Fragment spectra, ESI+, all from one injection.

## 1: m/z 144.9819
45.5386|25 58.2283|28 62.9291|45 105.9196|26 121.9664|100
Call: Likely inorganic or metal-containing ion. This scan alone may not settle the call. Confidence 0.78. Retention time: 24 s. Energy setting: 50.

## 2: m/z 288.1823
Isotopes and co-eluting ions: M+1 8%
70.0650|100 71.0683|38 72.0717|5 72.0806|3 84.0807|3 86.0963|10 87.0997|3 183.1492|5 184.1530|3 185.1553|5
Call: Small ions: 86.0963 C5H12N+, 70.0650 C4H8N+. Commonly read as 70.0650 (proline immonium), though other structures fit. Retention time: 371 s. Energy setting: 50.

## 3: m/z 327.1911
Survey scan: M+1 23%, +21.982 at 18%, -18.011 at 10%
70.0651|100 [C4H8N+] 72.0809|21 [C4H10N+] 86.0963|19 [C5H12N+] 97.0285|24 [C5H5O2+] 114.0550|19 [C5H8NO2+] 168.0650|10 [C8H10NO3+] 168.1024|16 [C9H14NO2+] 182.1172|25 [C10H16NO2+] 182.1364|12 268.1203|10
Call: Ion formula probably C16H27N2O5+. Confidence 0.65. Retention time: 92 s. Energy setting: 50.

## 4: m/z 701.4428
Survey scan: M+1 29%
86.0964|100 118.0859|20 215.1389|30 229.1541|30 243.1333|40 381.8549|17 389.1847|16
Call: Small ions: 118.0859 C5H12NO2+, 86.0964 C5H12N+. Commonly read as 86.0964 (leucine or isoleucine immonium), though other structures fit. Retention time: 267 s. Energy setting: 50.

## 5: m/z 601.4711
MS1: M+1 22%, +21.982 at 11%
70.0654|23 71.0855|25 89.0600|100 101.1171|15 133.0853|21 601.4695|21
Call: The ion is C30H66NO10+. Class: Organooxygen compounds. The selected precursor is its M+1 isotope peak. Confidence 0.95. Retention time: 47 s. Energy setting: 50.

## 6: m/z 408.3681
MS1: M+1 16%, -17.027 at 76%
57.0699|100 [C4H9+] 69.0696|32 [C5H9+] 71.0860|34 [C5H11+] 89.0599|100 148.9901|36 187.8545|31 302.3058|28 [C18H40NO2+] 313.1456|35
Call: Ion formula probably C22H50NO5+. Confidence 0.82. Retention time: 46 s. Energy setting: 50.

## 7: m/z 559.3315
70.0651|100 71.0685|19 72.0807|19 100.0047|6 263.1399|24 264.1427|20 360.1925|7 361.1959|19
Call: [M+H]+ of C29H43N5O6; probably CC(C)C(N)C(=O)NC(C(=O)N1CCCC1C(=O)N1CCCC1C(=O)NC(Cc1ccccc1)C(=O)O)C(C)C or a near isomer. Class: Polypeptides. The selected precursor is its M+1 isotope peak. Confidence 0.73. Retention time: 177 s. Energy setting: 50.

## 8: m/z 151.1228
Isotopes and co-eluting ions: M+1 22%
123.0919|12 [C7H11N2+ loss of C2H4] 136.0993|7 [C8H12N2+•] 151.1229|100 [C9H15N2+ precursor]
Call: The ion is C9H15N2+. This scan alone may not settle the call. Confidence 0.98. Retention time: 73 s. Energy setting: 50.
Structure candidates for C9H14N2 [M+H]+, most likely first: Diethylmethyl pyrazine, CCc1ncc(C)nc1CC: 0.18; 2-ethyl-3,5,6-trimethylpyrazine, CCc1nc(C)c(C)nc1C: 0.03; not listed: 0.79

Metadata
Mass spectrometer: Thermo Orbitrap Exploris 240
Run type: pooled QC
Run details: material: Bacterial cells
Title: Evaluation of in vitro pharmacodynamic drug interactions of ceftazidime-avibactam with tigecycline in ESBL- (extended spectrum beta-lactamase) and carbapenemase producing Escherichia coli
